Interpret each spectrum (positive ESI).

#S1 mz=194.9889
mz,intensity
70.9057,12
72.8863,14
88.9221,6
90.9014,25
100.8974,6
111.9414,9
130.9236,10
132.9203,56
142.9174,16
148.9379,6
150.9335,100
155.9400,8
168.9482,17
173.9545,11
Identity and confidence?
Reads as inorganic or metal-containing ion. It comes off at 2 s.

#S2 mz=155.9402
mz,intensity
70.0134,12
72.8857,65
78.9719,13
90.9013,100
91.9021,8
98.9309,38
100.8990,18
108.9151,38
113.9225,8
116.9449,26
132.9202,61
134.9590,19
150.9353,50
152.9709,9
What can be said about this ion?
Reads as inorganic or metal-containing ion. It comes off at 7 s.

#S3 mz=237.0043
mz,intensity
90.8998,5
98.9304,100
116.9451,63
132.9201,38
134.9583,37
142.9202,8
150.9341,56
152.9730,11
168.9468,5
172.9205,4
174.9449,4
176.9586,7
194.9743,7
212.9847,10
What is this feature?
Reads as inorganic or metal-containing ion. It comes off at 10 s.

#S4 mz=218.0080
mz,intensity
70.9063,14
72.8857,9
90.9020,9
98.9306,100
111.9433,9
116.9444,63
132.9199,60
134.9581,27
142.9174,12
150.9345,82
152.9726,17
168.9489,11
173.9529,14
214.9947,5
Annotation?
Reads as inorganic or metal-containing ion. It comes off at 11 s.

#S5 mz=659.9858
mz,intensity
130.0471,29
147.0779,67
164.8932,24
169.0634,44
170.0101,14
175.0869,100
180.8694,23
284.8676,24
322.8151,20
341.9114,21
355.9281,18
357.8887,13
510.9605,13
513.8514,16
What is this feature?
Reads as inorganic or metal-containing ion. This scan alone may not settle the call. It comes off at 13 s.

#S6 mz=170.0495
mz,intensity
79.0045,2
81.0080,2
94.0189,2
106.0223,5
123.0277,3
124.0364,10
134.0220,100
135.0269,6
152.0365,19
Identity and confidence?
Likely calcium adduct ion: CaC6H12NO2+. It comes off at 26 s.

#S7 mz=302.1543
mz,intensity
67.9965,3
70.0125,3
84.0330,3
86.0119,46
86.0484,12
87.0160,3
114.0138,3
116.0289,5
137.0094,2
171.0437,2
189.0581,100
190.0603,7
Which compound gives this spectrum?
Tentative formulas, best first: C13H24N3O3S+ (72% of fragment height). It comes off at 28 s.

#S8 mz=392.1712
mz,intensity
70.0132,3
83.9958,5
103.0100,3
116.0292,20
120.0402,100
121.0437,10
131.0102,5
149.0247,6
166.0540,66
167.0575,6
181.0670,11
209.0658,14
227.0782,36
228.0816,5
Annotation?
Ion formula probably C20H26NO7+. Some main peaks are unassigned, so the spectrum may be mixed. It comes off at 31 s.

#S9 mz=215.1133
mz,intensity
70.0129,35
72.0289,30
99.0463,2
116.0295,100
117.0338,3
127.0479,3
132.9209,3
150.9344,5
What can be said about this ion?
Reads as inorganic or metal-containing ion. This scan alone may not settle the call. It comes off at 32 s.

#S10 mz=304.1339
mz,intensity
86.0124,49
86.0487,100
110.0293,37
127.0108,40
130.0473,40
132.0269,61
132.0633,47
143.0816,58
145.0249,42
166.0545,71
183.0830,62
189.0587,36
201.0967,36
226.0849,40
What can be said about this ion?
Losses from the precursor: C6H6 to 226.0849. Tentative formulas, best first: C12H22N3O4S+ (66% of fragment height). It comes off at 42 s.

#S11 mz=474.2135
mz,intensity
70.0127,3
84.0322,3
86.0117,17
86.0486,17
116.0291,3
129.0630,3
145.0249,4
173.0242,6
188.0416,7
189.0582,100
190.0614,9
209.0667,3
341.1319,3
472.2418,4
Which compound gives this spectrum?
Ion formula probably C25H32NO8+. It comes off at 50 s.
Annotated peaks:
- 188.0416 = C3H10NO8+

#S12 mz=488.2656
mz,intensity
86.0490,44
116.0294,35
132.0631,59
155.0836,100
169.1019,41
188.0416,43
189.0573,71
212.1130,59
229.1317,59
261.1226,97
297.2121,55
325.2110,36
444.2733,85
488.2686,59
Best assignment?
Losses from the precursor: CO2 to 444.2733. By mass alone: 169.1019 C13H13+. It comes off at 57 s.

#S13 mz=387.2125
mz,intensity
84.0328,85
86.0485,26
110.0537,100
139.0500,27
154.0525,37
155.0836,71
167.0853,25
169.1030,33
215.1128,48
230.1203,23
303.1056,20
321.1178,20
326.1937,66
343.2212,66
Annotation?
Losses from the precursor: CO2 to 343.2212. It comes off at 66 s.

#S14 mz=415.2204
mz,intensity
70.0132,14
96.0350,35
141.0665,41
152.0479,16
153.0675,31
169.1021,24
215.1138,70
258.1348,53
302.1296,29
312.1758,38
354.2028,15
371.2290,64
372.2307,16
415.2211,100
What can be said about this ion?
Losses from the precursor: CO2 to 371.2290. By mass alone: 169.1021 C13H13+. It comes off at 96 s.

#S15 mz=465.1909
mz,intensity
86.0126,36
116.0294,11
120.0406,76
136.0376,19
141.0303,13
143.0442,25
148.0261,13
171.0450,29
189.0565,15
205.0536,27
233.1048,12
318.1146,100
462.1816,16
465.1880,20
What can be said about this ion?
By mass alone: 143.0442 C5H7N2O3+. It comes off at 104 s.

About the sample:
Species: Xenorhabdus hominickii
Mass spectrometer: impact HD
Medium: DSMZ medium 1
Setting: growth temperature 28 C
Strain: DSM 17903
Extract: water
Dataset: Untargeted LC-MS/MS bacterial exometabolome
